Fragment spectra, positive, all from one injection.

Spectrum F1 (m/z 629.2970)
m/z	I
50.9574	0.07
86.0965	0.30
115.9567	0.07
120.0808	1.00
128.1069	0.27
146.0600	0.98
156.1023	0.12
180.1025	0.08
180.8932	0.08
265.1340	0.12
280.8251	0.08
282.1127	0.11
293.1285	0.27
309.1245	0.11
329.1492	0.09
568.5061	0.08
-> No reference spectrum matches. Formula candidates: C35H41N4O7+ (75% of fragment height). By mass alone: 156.1023 C8H14NO2+, 128.1069 C7H14NO+, 120.0808 C8H10N+, 86.0965 C5H12N+. Possible markers: 120.0808 (phenylalanine immonium), 86.0965 (leucine or isoleucine immonium). Observed at 3.9 min.

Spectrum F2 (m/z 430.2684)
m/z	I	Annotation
76.0395	0.12	C2H6NO2+
83.0857	0.06	C6H11+
107.0855	0.08	C8H11+
126.1004	0.05
138.0914	0.09	C8H12NO+
158.0814	0.12	C7H12NO3+
166.0865	0.07	C9H12NO2+
168.1022	0.12	C9H14NO2+
178.0014	0.06
180.1020	1.00	C10H14NO2+
209.1326	0.10	C16H17+
213.1636	0.09	C16H21+
227.1425	0.08	C16H19O+
242.1543	0.07	C16H20NO+
245.1634	0.06
287.1758	0.09	C17H23N2O2+
305.1877	0.25
319.2433	0.13
337.2530	0.23
412.2822	0.28
418.4902	0.06
430.2672	0.24	C24H36N3O4+ (precursor)
-> Best ion formula, uncertain: C24H36N3O4+. This scan alone may not settle the call. Confidence 0.79. Observed at 4.0 min.

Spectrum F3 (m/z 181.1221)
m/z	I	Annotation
55.0547	0.13	C4H7+
57.0704	0.08	C4H9+
81.0697	0.05	C6H9+
83.0494	0.09	C5H7O+ (loss of C6H10O)
85.0649	0.06	C5H9O+ (loss of C6H8O)
93.0698	0.17	C7H9+ (loss of C4H8O2)
95.0853	0.22	C7H11+ (loss of C4H6O2)
107.0855	0.26	C8H11+ (loss of C3H6O2)
111.0440	1.00	C6H7O2+ (loss of C5H10)
111.0799	0.06	C7H11O+ (loss of C4H6O)
116.9719	0.56
121.0649	0.08	C8H9O+ (loss of C3H8O)
121.1012	0.09	C9H13+ (loss of C2H4O2)
125.0601	0.23	C7H9O2+ (loss of C4H8)
135.0802	0.24	C9H11O+ (loss of C2H6O)
135.1171	0.24	C10H15+ (loss of CH2O2)
139.9878	0.14
140.0680	0.22
145.1011	0.28	C11H13+ (loss of 2 H2O)
153.1283	0.05	C10H17O+ (loss of CO)
163.1121	0.26	C11H15O+ (loss of H2O)
181.1223	0.28	C11H17O2+ (precursor)
-> Ion C11H17O2+, likely [M+H]+ of C11H16O2; structure open. Confidence 0.83. Observed at 4.0 min.

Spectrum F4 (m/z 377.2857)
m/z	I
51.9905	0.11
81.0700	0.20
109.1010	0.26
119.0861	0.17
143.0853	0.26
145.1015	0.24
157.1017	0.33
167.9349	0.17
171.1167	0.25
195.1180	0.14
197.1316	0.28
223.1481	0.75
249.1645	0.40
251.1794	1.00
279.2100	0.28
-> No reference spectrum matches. No formula scored well. By mass alone: 171.1167 C13H15+, 157.1017 C12H13+, 145.1015 C11H13+, 143.0853 C11H11+, 109.1010 C8H13+, 81.0700 C6H9+. Observed at 4.7 min.

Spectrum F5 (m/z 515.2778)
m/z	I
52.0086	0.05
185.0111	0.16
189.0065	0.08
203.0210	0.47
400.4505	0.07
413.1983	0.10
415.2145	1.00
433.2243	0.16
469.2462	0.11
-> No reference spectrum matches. Formula candidates: C25H43N2O7S+ (79% of fragment height). Observed at 5.6 min.

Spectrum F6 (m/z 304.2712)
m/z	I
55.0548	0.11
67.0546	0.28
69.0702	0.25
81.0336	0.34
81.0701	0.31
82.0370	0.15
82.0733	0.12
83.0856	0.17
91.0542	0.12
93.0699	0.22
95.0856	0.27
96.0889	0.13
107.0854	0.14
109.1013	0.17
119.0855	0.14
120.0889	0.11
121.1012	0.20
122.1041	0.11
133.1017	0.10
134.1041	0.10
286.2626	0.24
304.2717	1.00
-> Best ion formula, uncertain: C21H35O+. The selected precursor is its M+1 isotope peak. Confidence 0.54. Observed at 6.6 min.

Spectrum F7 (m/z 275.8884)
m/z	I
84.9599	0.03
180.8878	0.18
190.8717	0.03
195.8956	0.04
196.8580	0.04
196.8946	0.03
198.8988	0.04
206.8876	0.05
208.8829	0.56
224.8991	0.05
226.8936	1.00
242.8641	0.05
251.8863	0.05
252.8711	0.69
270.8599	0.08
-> Reads as inorganic or metal-containing ion. Confidence 0.80. Observed at 10.4 min.

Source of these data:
Species: Homo sapiens
MS platform: Q Exactive
This injection: time: 14 days after diet start; clinical group: rheumatoid arthritis; material: feces; treatment: Rox diet
Project: Pilot Data - Human Rheumatoid arthritis
